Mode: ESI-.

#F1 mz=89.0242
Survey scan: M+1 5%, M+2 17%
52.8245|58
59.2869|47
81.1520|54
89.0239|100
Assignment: Ion formula C3H5O3-; adduct and structure open. May be an in-source fragment. Much of the strong signal is not assigned to this ion. RT 1033 s. Energy setting: 35.

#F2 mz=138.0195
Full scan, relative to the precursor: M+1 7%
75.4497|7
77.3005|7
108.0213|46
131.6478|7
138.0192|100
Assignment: Ion formula C6H4NO3-; adduct and structure open. A better scan would help confirm this. RT 1035 s. Energy setting: 35.

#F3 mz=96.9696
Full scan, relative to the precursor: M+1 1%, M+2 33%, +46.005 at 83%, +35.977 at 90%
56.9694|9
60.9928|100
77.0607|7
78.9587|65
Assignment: Ion formula CH2ClO3-; adduct and structure open. A better scan would help confirm this. (p = 0.93). RT 1035 s. Energy setting: 35.
Peak formulas, by exact mass: 78.9587 CClO2- loss of H2O; 60.9928 CHO3- loss of HCl

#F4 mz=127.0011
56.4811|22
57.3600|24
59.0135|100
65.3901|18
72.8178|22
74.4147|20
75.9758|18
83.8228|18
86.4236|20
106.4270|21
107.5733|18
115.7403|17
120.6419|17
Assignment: Tentative composition C3H4NaO4-. Another ion of the same compound would help confirm this. Much of the strong signal is not assigned to this ion. RT 1035 s. Energy setting: 35.

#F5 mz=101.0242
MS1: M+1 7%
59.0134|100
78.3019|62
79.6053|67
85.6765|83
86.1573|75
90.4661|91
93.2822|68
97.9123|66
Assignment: Ion formula C4H5O3-; adduct and structure open. A better scan would help confirm this. Much of the strong signal is not assigned to this ion. RT 1035 s. Energy setting: 35.

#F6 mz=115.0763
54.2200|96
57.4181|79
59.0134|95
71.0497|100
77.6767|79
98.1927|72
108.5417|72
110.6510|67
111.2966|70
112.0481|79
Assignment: Tentative composition C6H11O2-. Much of the strong signal is not assigned to this ion. The spectrum may be mixed. RT 1036 s. Energy setting: 35.

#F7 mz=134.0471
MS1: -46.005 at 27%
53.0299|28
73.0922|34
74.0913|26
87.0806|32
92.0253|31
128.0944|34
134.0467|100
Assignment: Tentative composition C5H4N5-. A better scan would help confirm this. Much of the strong signal is not assigned to this ion. RT 1036 s. Energy setting: 35.

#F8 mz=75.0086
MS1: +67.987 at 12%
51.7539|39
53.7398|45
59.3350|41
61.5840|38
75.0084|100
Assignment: Tentative composition C2H3O3-. May be an in-source fragment. Much of the strong signal is not assigned to this ion. RT 1037 s. Energy setting: 35.

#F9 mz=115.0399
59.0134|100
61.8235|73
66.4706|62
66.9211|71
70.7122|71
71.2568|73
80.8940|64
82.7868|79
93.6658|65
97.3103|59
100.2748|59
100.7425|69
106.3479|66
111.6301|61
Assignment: Ion formula C5H7O3-; adduct and structure open. A better scan would help confirm this. Much of the strong signal is not assigned to this ion. The spectrum may be mixed. RT 1037 s. Energy setting: 35.

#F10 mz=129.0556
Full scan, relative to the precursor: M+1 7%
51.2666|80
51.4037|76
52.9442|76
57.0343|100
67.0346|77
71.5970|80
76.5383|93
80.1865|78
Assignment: Ion formula C6H9O3-; adduct and structure open. A better scan would help confirm this. Much of the strong signal is not assigned to this ion. RT 1037 s. Energy setting: 35.

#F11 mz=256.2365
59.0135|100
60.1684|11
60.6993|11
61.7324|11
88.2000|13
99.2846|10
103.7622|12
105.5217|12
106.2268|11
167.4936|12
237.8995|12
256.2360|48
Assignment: Ion formula C16H31O2-; adduct and structure open. The selected precursor is its M+1 isotope peak. RT 1037 s. Energy setting: 35.

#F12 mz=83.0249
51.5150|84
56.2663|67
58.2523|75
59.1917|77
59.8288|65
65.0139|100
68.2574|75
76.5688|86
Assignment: Tentative composition C3H3N2O-. A better scan would help confirm this. Much of the strong signal is not assigned to this ion. RT 1037 s. Energy setting: 35.

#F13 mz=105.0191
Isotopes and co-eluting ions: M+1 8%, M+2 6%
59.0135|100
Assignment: Ion formula C3H5O4-; adduct and structure open. A better scan would help confirm this. (p = 0.98). RT 1037 s. Energy setting: 35.
Peak formulas, by exact mass: 59.0135 C2H3O2- loss of CH2O2

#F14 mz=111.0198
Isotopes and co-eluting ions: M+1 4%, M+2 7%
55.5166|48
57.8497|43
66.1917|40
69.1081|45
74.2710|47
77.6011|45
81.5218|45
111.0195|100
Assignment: Tentative composition C4H3N2O2-. A better scan would help confirm this. Much of the strong signal is not assigned to this ion. RT 1038 s. Energy setting: 35.

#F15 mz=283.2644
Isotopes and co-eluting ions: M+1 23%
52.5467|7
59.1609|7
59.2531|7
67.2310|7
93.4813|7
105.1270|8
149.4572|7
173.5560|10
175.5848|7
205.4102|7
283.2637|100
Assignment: Tentative composition C18H35O2-. A better scan would help confirm this. RT 1038 s. Energy setting: 35.

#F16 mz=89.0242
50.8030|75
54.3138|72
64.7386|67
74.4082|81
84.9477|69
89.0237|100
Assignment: Tentative composition C3H5O3-. May be an in-source fragment. Much of the strong signal is not assigned to this ion. RT 1038 s. Energy setting: 35.

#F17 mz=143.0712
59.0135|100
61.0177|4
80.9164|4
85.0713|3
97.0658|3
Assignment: Ion C7H11O3-, likely [M-H]- of C7H12O3; structure open. (p = 0.77) The spectrum may be mixed. RT 1038 s. Energy setting: 35.
Peak formulas, by exact mass: 59.0135 C2H3O2- loss of C5H8O

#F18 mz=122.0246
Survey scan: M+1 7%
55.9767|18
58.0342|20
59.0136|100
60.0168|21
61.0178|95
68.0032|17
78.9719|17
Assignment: Ion formula C6H4NO2-; adduct and structure open. A better scan would help confirm this. RT 1040 s. Energy setting: 35.

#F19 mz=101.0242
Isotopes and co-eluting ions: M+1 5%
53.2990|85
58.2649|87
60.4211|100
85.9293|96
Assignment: Tentative composition C4H5O3-. A better scan would help confirm this. Much of the strong signal is not assigned to this ion. RT 1040 s. Energy setting: 35.

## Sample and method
Species: Vibrio cholerae
Instrument: Thermo Fusion Orbitrap
Study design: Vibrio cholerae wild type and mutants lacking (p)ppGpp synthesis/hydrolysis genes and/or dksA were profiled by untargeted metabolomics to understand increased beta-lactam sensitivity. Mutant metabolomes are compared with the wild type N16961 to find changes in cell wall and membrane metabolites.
Sample metadata: material: bacterial cells; strain: N16961 background; method: hilic neg; sample source: Bacterial origin; factor: mutanat
Title: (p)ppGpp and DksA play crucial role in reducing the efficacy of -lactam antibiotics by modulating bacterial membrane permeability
